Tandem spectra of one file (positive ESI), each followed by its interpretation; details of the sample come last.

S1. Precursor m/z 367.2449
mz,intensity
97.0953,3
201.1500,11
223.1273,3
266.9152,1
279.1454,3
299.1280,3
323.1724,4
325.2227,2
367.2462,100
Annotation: Tentative composition C19H36NaO5+. Retention 6.9 min.

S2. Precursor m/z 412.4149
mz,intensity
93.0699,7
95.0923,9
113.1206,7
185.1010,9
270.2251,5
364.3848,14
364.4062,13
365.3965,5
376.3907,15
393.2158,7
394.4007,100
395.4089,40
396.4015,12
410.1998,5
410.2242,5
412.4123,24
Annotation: Ion formula C26H54NO2+; adduct and structure open. Retention 7.4 min.

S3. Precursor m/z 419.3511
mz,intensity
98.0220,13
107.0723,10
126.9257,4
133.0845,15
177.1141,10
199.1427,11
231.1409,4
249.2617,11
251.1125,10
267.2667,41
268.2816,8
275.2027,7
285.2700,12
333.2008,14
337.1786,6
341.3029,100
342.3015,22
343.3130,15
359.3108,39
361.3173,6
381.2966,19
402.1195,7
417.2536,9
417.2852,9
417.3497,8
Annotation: Tentative composition C27H47O3+. Some main peaks are unassigned, so the spectrum may be mixed. Retention 7.7 min.

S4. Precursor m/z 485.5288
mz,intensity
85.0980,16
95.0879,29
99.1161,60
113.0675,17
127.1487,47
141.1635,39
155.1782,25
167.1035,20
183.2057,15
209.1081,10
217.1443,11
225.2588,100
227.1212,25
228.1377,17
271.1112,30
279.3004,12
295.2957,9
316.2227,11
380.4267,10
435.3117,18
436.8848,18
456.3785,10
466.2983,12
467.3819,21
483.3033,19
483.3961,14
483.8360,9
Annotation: Low-mass fragments fit 155.1782 C11H23+, 141.1635 C10H21+, 127.1487 C9H19+, 99.1161 C7H15+. Retention 7.9 min.

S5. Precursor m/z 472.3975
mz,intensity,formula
95.0831,6,
97.0626,17,
109.0987,7,
113.1283,18,
125.0577,25,
127.0771,8,
139.1504,5,
143.0702,81,C7H11O3+
144.0695,10,
145.0730,7,
171.1013,7,C9H15O3+
177.0821,4,
181.1945,6,C13H25+
195.1477,9,
203.1890,9,
232.2002,11,
249.1836,7,C16H25O2+
251.0511,9,
279.1494,7,
323.2680,5,
331.2159,10,
429.3614,8,
437.3671,39,
438.3717,13,
455.3718,100,C27H51O5+ loss of NH3
456.3792,27,
470.3958,10,
472.4023,48,C27H54NO5+ precursor
Annotation: Tentative composition C27H54NO5+. A better scan would help confirm this. Retention 8.5 min.

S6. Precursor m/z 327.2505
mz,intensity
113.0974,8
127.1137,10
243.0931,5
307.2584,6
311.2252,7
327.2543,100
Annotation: Tentative composition C19H35O4+. A better scan would help confirm this. Retention 8.7 min.

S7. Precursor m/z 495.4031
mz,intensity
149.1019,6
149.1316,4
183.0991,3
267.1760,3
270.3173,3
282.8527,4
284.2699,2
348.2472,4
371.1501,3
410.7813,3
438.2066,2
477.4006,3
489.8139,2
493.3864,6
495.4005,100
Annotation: Tentative composition C30H55O5+. Retention 9.0 min.

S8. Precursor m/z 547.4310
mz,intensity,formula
263.1617,68,C14H24NaO3+
264.1633,9,
281.1426,2,
291.2085,3,
298.3561,2,
355.2852,10,C21H39O4+ loss of C11H21NaO
356.2832,4,
377.2660,4,C21H38NaO4+ loss of C11H22O
383.3272,3,C25H44NaO+ loss of C7H16O4
385.3049,2,
547.4294,100,C32H60NaO5+ precursor
Annotation: Tentative composition C32H60NaO5+. Retention 9.4 min.

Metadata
Species: Homo sapiens
Instrument: maXis
Preparation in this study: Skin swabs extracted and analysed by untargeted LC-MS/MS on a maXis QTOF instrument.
Clinical group: psoriasis
Material: skin swab
Dataset: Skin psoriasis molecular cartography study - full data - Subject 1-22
